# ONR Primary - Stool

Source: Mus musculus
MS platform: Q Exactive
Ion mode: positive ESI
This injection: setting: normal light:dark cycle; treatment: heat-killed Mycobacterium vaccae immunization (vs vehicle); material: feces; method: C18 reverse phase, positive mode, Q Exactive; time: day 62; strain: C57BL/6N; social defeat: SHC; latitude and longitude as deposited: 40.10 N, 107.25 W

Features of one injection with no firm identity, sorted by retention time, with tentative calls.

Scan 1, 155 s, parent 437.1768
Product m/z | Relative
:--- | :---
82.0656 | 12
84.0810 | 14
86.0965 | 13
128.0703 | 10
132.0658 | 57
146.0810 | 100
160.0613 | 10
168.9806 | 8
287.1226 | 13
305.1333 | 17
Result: Fragments with one fitting formula: 146.0810 C6H12NO3+, 132.0658 C5H10NO3+, 86.0965 C5H12N+, 84.0810 C5H10N+, 82.0656 C5H8N+. Formula: undetermined. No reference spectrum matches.

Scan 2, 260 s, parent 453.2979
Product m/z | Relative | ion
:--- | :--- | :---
105.0698 | 20 | C8H9+
107.0491 | 47 | C7H7O+
107.0858 | 28 | C8H11+
110.0714 | 40 | 
145.1014 | 24 | C11H13+
173.1325 | 20 | C13H17+
303.0498 | 100 | 
304.0530 | 21 | 
413.2661 | 37 | 
453.2960 | 43 | C29H41O4+ (precursor)
Result: Best ion formula, uncertain: C29H41O4+. This scan alone may not settle the call. Confidence 0.51.

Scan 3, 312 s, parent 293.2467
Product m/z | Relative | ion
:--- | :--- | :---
67.0546 | 69 | C5H7+
69.0704 | 23 | C5H9+
79.0545 | 22 | C6H7+
81.0701 | 100 | C6H9+
93.0699 | 25 | C7H9+
95.0856 | 79 | C7H11+
107.0858 | 24 | C8H11+
109.1012 | 39 | C8H13+
121.1013 | 28 | C9H13+
123.1169 | 20 | C9H15+
Result: Tentatively the lipid FA 18:3 methyl ester (C19H32O2, [M+H]+). Confidence 0.83.

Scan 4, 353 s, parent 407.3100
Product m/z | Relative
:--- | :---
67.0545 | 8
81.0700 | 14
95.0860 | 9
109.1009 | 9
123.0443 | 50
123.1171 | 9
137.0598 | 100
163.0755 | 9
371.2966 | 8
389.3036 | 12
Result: Fragments with one fitting formula: 123.1171 C9H15+, 123.0443 C7H7O2+, 109.1009 C8H13+, 95.0860 C7H11+, 81.0700 C6H9+, 67.0545 C5H7+. Formula: undetermined. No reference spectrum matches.

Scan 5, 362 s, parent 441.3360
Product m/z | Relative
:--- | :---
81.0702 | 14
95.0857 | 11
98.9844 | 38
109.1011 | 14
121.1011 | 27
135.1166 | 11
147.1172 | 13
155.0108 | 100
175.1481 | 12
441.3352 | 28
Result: Best ion formula, uncertain: C29H45O3+. This scan alone may not settle the call. Much of the strong signal is not assigned to this ion.

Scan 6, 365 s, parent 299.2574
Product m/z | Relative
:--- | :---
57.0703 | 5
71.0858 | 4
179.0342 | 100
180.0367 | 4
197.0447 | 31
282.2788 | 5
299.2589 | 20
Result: Best ion formula, uncertain: C18H35O3+. Possibly formed in the source. Much of the strong signal is not assigned to this ion.

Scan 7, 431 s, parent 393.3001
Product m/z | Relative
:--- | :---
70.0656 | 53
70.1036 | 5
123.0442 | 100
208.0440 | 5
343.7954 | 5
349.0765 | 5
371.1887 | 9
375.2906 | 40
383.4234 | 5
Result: Precursor loses H2O to 375.2906. Fragments with one fitting formula: 123.0442 C7H7O2+, 70.0656 C4H8N+. Commonly read as 70.0656 (proline immonium), though other structures fit. Formula: undetermined. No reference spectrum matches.

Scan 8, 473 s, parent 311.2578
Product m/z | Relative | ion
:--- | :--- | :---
67.0545 | 16 | C5H7+
71.0859 | 100 | C5H11+
81.0701 | 29 | C6H9+
95.0855 | 24 | C7H11+
99.0805 | 84 | C6H11O+
147.1170 | 48 | C11H15+
163.1485 | 19 | C12H19+
165.1270 | 16 | C11H17O+
261.2214 | 19 | C18H29O+ (loss of CH6O2)
279.2317 | 55 | C18H31O2+ (loss of CH4O)
Result: Tentatively the lipid FA 18:2;O methyl ester (C19H34O3, [M+H]+). Confidence 0.65.

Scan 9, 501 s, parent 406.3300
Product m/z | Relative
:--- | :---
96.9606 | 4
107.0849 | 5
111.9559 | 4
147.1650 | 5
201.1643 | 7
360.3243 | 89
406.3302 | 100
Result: Precursor loses CH2O2 to 360.3243. Fragments with one fitting formula: 107.0849 C8H11+. Formula: undetermined. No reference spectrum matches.
